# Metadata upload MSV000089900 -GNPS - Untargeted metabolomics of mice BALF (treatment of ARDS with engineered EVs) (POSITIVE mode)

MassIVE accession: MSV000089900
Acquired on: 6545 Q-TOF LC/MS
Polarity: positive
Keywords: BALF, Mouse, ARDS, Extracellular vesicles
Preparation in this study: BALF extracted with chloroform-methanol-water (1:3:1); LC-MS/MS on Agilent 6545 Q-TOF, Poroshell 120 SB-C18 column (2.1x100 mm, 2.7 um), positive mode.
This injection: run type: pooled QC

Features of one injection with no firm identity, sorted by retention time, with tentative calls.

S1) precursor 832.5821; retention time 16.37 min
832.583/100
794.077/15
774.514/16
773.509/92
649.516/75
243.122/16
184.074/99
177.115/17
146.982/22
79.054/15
Losses from the precursor: C3H9N to 773.509. Formula: undetermined. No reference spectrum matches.

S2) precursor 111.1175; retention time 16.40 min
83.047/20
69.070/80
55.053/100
Composition C8H15+; not identified further. A better scan would help confirm this.

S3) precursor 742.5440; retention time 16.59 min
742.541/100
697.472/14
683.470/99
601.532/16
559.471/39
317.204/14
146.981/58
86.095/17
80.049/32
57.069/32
Losses from the precursor: C3H9N to 683.470. Formula: undetermined. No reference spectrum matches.

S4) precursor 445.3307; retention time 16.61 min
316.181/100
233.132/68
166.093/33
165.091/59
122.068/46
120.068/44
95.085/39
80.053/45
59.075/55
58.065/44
Formula: undetermined. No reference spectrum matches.

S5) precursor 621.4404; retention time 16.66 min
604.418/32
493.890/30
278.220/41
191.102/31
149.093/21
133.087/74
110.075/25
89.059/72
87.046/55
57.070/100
Ion C32H62NO10+, likely [M+NH4]+ of C32H58O10; structure open. The selected precursor is its M+1 isotope peak. Estimated probability 0.88.

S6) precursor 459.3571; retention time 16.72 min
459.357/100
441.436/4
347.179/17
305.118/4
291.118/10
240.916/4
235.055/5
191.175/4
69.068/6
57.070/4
Formula: undetermined. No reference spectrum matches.

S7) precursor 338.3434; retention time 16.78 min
338.344/35 precursor
321.316/40 C22H41O+
167.144/39 C11H19O+
149.134/34 C11H17+
123.118/37 C9H15+
114.092/52 C6H12NO+
109.102/34 C8H13+
97.101/91 C7H13+
69.071/100 C5H9+
57.069/42 C4H9+
Ion C22H44NO+, likely [M+H]+ of C22H43NO; structure open. Estimated probability 0.98.

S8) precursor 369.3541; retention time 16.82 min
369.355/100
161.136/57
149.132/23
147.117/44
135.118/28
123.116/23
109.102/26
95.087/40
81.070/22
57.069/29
Best ion formula, uncertain: C27H45+.

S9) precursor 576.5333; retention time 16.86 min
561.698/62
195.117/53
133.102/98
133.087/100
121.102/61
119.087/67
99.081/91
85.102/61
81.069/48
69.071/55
Formula candidates: C37H70NO3+ (64% of fragment height). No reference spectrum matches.

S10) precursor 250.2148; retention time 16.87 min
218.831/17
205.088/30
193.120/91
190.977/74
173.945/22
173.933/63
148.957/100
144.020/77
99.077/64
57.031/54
Composition C14H29NNaO+; not identified further. This ion alone may not settle the call. Much of the strong signal is not assigned to this ion.

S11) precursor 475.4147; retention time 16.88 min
475.416/100 precursor
459.299/4
456.894/3
444.217/3
441.427/2
420.352/7
419.352/47 C27H47O3+
419.228/3
167.072/12
107.050/5 C7H7O+
Ion C31H55O3+, likely [M+H]+ of C31H54O3; structure open. A better scan would help confirm this. Estimated probability 0.77.
Possible structures for C31H54O3 [M+H]+ (probability): 0.39 octadecyl 3-(3-tert-butyl-4-hydroxyphenyl)propanoate, CCCCCCCCCCCCCCCCCCOC(=O)CCc1ccc(O)c(C(C)(C)C)c1; 0.03 octadecyl 3-(3-butyl-4-hydroxyphenyl)propanoate, CCCCCCCCCCCCCCCCCCOC(=O)CCc1ccc(O)c(CCCC)c1; 0.58 none of these

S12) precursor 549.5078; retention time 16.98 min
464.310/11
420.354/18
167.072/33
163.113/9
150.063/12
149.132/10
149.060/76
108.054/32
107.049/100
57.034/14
Formula: undetermined. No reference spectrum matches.

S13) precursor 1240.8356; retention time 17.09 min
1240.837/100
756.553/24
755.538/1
Tentatively Cyclosporin C, CC=CCC(C)C(O)C1C(=O)NC(C(C)O)C(=O)N(C)CC(=O)N(C)C(CC(C)C)C(=O)NC(C(C)C)C(=O)N(C)C(CC(C)C)C(=O)NC(C)C(=O)NC(C)C(=O)N(C)C(CC(C)C)C(=O)N(C)C(CC(C)C)C(=O)N(C)C(C(C)C)C(=O)N1C or a related isomer (C62H111N11O13, [M+Na]+). A better scan would help confirm this. Estimated probability 0.53.
Possible structures for C62H111N11O13 [M+Na]+ (probability): 0.53 Cyclosporin C, CC=CCC(C)C(O)C1C(=O)NC(C(C)O)C(=O)N(C)CC(=O)N(C)C(CC(C)C)C(=O)NC(C(C)C)C(=O)N(C)C(CC(C)C)C(=O)NC(C)C(=O)NC(C)C(=O)N(C)C(CC(C)C)C(=O)N(C)C(CC(C)C)C(=O)N(C)C(C(C)C)C(=O)N1C; 0.03 [8'-Hydroxy-MeBmt]1-CsA, CCC1NC(=O)C(C(O)C(C)CC=CCO)N(C)C(=O)C(C(C)C)N(C)C(=O)C(CC(C)C)N(C)C(=O)C(CC(C)C)N(C)C(=O)C(C)NC(=O)C(C)NC(=O)C(CC(C)C)N(C)C(=O)C(C(C)C)NC(=O)C(CC(C)C)N(C)C(=O)CN(C)C1=O; 0.44 none of these

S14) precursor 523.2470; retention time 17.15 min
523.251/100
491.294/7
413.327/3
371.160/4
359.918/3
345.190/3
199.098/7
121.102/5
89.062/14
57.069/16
Best ion formula, uncertain: C29H40KO6+. This ion alone may not settle the call.

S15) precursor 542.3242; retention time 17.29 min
542.322/28 precursor
484.254/9
483.310/6
483.250/100 C23H41NaO7P+
337.274/9
292.912/6
210.116/7
146.983/14 C2H5NaO4P+
104.109/83
86.096/21 C5H12N+
Ion C26H50NNaO7P+, likely [M+Na]+ of C26H50NO7P; structure open. Likely class: Glycerophospholipids. Estimated probability 0.95.

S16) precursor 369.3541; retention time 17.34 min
369.354/100 precursor
257.227/24 C19H29+
203.178/22
175.151/32
161.132/52 C12H17+
149.134/33
147.118/70 C11H15+
111.118/30 C8H15+
109.100/26
95.087/25 C7H11+
Tentatively Cholesterol, CC(C)CCCC(C)C1CCC2C3CC=C4CC(O)CCC4(C)C3CCC12C (C27H46O, [M+H-H2O]+). Likely class: Steroids and steroid derivatives. Estimated probability 0.58.
Possible structures for C27H46O [M+H-H2O]+ (probability): 0.58 Cholesterol, CC(C)CCCC(C)C1CCC2C3CC=C4CC(O)CCC4(C)C3CCC12C; 0.42 none of these

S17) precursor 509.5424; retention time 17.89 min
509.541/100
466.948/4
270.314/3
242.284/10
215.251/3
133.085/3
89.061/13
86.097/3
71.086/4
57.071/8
Formula: undetermined. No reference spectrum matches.

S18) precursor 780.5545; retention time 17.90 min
780.556/100 precursor
722.486/7 C39H72NaO8P+•
721.479/72 C39H71NaO8P+
598.489/7
597.490/38
575.506/17
478.330/8
184.072/13
146.983/30 C2H5NaO4P+
86.096/21 C5H12N+
Ion C42H80NNaO8P+, likely [M+Na]+ of C42H80NO8P; structure open. Likely class: Glycerophospholipids. Estimated probability 0.71.

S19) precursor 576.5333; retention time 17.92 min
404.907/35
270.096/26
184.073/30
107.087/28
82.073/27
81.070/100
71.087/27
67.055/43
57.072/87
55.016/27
Formula: undetermined. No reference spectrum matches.

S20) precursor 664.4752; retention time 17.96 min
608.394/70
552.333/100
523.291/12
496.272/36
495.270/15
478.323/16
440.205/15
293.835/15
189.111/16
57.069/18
Formula: undetermined. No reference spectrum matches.

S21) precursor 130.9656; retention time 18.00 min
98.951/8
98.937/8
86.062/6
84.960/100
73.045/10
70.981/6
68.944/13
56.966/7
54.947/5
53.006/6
Likely inorganic or metal-containing ion. Estimated probability 0.80.

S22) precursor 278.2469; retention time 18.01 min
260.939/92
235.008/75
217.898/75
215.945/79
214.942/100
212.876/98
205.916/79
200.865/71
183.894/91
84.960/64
Best ion formula, uncertain: C16H33NNaO+. This ion alone may not settle the call. Much of the strong signal is not assigned to this ion.

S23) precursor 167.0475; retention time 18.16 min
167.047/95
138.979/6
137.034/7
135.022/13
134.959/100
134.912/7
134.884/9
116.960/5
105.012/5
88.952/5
Reads as calcium adduct ion (CaC4H12N2ONa+). Estimated probability 0.55.

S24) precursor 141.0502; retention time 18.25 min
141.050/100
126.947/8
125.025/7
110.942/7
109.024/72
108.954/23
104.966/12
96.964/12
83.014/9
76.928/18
Losses from the precursor: CH4O to 109.024. Formula: undetermined. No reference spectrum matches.

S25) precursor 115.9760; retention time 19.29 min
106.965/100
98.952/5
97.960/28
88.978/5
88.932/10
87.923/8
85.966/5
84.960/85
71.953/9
Likely inorganic or metal-containing ion. Estimated probability 0.80.

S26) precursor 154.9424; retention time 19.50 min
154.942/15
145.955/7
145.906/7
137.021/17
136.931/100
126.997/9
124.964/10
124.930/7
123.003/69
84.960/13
Likely inorganic or metal-containing ion. A better scan would help confirm this. Estimated probability 0.70.

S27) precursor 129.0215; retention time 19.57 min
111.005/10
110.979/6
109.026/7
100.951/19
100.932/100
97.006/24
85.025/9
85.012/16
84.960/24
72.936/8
Likely inorganic or metal-containing ion. Estimated probability 0.80.

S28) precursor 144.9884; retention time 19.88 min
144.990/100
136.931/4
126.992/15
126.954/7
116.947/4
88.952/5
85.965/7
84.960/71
Likely inorganic or metal-containing ion. A better scan would help confirm this. Estimated probability 0.75.

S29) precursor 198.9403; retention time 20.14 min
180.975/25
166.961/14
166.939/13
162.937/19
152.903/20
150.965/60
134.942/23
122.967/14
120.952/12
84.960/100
Likely inorganic or metal-containing ion. Estimated probability 0.80.

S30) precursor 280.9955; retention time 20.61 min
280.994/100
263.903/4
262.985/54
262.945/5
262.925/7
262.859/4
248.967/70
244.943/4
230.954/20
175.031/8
Likely inorganic or metal-containing ion. A better scan would help confirm this. Estimated probability 0.51.

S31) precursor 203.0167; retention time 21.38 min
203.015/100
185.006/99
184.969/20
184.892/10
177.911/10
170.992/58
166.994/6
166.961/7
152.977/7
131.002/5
Losses from the precursor: H2O to 185.006. Formula candidates: C11H7O2S+ (34% of fragment height); C5H8NaO7+ (34% of fragment height). The first would be C11H6O2S as [M+H]+. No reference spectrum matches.

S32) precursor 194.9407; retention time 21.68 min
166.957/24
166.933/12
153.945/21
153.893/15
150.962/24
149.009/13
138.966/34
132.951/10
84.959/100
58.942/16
Likely inorganic or metal-containing ion. Estimated probability 0.80.

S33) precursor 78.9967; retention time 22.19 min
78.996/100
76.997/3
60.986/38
Likely inorganic or metal-containing ion. A better scan would help confirm this. Estimated probability 0.71.

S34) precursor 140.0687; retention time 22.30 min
140.070/100 precursor
123.005/16
121.954/14
96.079/96 C4H11NNa+
95.006/4
83.928/16
81.052/23
81.032/49 C3H6NaO+
78.983/20
53.000/24 CH2NaO+
Ion C5H11NNaO2+, likely [M+Na]+ of C5H11NO2; structure open. Estimated probability 0.81.
Possible structures for C5H11NO2 [M+Na]+ (probability): 0.26 5-aminopentanoate, NCCCCC(=O)O; 0.15 4-aminopentanoic acid, CC(N)CCC(=O)O; 0.03 3-methoxybutanamide, COC(C)CC(N)=O; 0.56 none of these
